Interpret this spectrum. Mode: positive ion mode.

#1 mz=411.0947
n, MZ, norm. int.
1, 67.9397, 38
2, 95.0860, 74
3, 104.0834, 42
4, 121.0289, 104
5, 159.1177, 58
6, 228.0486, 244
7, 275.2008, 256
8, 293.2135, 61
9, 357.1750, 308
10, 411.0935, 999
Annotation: Low-mass fragments fit 159.1177 C12H15+, 95.0860 C7H11+. Retention 1093 s.

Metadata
Source given for the study: C57BL/6
MS platform: Q-Exactive
Study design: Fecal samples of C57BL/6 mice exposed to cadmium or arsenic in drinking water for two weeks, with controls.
Method: nanoLC Q-Exactive positive DDA
Data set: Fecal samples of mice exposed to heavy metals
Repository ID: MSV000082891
